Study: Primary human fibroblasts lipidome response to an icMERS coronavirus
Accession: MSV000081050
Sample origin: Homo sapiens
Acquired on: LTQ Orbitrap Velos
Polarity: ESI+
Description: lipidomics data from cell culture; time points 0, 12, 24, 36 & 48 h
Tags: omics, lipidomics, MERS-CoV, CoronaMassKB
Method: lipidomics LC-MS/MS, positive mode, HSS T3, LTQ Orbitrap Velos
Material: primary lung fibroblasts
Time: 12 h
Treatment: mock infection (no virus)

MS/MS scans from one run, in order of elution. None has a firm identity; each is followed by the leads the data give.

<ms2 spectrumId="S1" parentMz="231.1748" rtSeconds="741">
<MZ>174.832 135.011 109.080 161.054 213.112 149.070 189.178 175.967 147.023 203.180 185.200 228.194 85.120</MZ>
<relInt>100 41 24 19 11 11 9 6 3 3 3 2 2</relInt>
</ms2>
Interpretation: The ion is C16H23O+. A better scan would help confirm this. Much of the strong signal is not assigned to this ion.

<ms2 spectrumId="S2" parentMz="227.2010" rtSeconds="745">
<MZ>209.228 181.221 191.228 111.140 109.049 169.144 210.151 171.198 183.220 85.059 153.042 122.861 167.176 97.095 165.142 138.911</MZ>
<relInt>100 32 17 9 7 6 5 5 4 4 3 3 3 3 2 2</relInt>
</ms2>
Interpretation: The ion is C14H27O2+. A better scan would help confirm this. Much of the strong signal is not assigned to this ion.

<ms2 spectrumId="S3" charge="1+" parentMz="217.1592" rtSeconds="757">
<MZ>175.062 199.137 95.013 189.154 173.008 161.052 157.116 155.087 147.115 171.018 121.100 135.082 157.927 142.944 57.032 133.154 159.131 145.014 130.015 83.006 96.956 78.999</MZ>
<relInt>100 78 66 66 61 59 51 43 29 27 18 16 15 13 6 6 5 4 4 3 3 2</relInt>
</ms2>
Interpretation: The ion is C15H21O+. A better scan would help confirm this. Much of the strong signal is not assigned to this ion.

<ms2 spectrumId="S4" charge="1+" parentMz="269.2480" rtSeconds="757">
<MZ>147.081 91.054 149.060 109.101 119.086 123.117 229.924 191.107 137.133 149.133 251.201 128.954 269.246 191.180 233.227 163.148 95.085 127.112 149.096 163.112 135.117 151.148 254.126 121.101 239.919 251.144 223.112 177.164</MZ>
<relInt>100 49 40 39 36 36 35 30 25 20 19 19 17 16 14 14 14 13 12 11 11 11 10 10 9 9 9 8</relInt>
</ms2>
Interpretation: Likely formula C17H32O2 ([M+H]+, ion C17H33O2+).

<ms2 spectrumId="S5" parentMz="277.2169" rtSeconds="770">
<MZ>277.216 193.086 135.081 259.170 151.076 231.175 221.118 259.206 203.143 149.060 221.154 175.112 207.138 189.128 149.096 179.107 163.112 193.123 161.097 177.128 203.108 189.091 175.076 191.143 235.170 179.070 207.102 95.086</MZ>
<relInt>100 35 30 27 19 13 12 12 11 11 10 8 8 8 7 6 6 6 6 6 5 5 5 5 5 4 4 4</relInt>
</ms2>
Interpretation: The ion is C18H29O2+. (p = 0.96).
Peak assignments: 95.086: C7H11+; 135.081: C9H11O+; 149.060: C9H9O2+; 149.096: C10H13O+; 151.076: C9H11O2+; 161.097: C11H13O+; 163.112: C11H15O+; 175.112: C12H15O+; 177.128: C12H17O+; 179.107: C11H15O2+ loss of C7H14; 189.128: C13H17O+ loss of C5H12O; 191.143: C13H19O+ loss of C5H10O; 193.123: C12H17O2+ loss of C6H12; 203.143: C14H19O+ loss of C4H10O; 207.138: C13H19O2+ loss of C5H10; 221.154: C14H21O2+ loss of C4H8; 231.175: C16H23O+ loss of C2H6O; 235.170: C15H23O2+ loss of C3H6; 259.206: C18H27O+ loss of H2O; 277.216: C18H29O2+ precursor

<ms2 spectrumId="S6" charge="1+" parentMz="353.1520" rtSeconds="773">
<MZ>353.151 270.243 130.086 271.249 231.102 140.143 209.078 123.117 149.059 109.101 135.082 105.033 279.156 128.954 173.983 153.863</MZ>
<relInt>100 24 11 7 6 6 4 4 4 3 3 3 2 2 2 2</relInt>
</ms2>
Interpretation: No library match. Formula: undetermined. Small ions: 140.143 C9H18N+, 130.086 C6H12NO2+, 123.117 C9H15+, 109.101 C8H13+.

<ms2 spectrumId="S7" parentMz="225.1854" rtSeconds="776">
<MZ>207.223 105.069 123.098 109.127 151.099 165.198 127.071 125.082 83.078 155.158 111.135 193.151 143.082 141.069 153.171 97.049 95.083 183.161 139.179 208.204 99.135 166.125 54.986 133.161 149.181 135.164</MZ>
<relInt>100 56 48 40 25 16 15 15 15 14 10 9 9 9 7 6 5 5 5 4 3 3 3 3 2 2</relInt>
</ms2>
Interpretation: The ion is C14H25O2+. A better scan would help confirm this. Much of the strong signal is not assigned to this ion.

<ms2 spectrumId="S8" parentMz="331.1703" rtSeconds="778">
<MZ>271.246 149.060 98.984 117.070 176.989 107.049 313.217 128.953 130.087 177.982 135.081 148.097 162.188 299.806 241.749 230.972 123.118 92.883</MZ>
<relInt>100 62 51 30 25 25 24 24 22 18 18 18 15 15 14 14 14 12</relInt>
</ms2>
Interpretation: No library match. Formula: undetermined. Small ions: 148.097 C6H14NO3+, 135.081 C9H11O+, 123.118 C9H15+, 117.070 C9H9+.

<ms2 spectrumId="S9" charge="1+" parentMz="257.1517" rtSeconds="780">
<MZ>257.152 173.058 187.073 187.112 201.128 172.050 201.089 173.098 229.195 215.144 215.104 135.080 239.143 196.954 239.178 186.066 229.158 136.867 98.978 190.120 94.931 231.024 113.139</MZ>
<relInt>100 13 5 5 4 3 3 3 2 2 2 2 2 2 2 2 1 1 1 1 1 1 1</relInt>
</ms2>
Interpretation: Best ion formula, uncertain: C15H22NaO2+. (p = 0.51).
Peak assignments: 135.080: C9H11O+; 172.050: C9H9NaO2+•; 173.058: C9H10NaO2+ loss of C6H12; 186.066: C10H11NaO2+•; 187.073: C10H12NaO2+ loss of C5H10; 187.112: C13H15O+ loss of C2H7NaO; 201.089: C11H14NaO2+ loss of C4H8; 201.128: C14H17O+ loss of CH5NaO; 215.104: C12H16NaO2+ loss of C3H6; 257.152: C15H22NaO2+ precursor

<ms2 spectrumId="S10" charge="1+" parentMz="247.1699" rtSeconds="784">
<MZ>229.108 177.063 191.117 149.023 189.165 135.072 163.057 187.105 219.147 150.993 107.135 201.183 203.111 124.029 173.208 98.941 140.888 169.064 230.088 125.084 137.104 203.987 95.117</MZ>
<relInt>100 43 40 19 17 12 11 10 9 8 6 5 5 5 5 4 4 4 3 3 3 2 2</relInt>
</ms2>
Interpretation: The ion is C16H23O2+. A better scan would help confirm this. Much of the strong signal is not assigned to this ion.

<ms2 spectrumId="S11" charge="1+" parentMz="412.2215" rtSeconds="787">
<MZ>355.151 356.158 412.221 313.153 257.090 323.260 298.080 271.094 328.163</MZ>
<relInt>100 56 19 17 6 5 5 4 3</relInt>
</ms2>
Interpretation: Best ion formula, uncertain: C21H31N3NaO4+. This ion alone may not settle the call. (p = 0.79).
Peak assignments: 257.090: C12H14N2NaO3+; 298.080: C13H13N3NaO4+; 313.153: C16H22N2NaO3+ loss of C5H9NO; 355.151: C17H22N3NaO4+•; 356.158: C17H23N3NaO4+ loss of C4H8; 412.221: C21H31N3NaO4+ precursor

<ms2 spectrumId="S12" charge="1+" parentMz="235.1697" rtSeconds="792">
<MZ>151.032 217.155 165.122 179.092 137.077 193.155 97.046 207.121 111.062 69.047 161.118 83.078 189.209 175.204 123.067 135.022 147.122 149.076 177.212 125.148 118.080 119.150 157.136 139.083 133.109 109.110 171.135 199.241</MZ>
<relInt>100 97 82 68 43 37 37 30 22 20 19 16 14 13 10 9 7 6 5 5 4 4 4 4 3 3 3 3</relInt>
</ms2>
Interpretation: The ion is C15H23O2+. A better scan would help confirm this. Much of the strong signal is not assigned to this ion.

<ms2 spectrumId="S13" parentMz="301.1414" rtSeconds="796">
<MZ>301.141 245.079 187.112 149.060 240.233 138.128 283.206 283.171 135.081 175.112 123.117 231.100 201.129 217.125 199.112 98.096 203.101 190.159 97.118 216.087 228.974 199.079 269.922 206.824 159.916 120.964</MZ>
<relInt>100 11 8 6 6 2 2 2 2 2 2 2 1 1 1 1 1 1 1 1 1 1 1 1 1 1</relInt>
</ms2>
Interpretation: The ion is C16H22NaO4+. A better scan would help confirm this. (p = 0.91).
Candidates for C16H22O4 [M+Na]+, with the chance of each: Dibutyl phthalate, CCCCOC(=O)c1ccccc1C(=O)OCCCC: 0.31; not listed: 0.69
Peak assignments: 123.117: C9H15+; 135.081: C9H11O+; 149.060: C9H9O2+; 175.112: C12H15O+; 187.112: C13H15O+; 199.112: C14H15O+; 231.100: C12H16NaO3+ loss of C4H6O; 245.079: C12H14NaO4+ loss of C4H8; 301.141: C16H22NaO4+ precursor

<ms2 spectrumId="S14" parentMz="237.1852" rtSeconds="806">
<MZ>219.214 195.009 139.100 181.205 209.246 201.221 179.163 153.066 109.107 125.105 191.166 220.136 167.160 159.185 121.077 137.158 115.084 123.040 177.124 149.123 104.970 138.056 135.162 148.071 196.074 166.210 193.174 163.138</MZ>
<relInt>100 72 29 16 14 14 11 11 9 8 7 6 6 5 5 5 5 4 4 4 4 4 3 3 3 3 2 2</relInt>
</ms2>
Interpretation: Best ion formula, uncertain: C15H25O2+. A better scan would help confirm this. Much of the strong signal is not assigned to this ion.

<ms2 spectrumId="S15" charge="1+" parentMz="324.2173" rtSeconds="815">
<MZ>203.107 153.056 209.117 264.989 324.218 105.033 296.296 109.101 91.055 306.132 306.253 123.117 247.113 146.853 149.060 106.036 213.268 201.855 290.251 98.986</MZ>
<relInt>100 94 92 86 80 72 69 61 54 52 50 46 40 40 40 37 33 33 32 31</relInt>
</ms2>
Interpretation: Best ion formula, uncertain: C18H30NO4+.
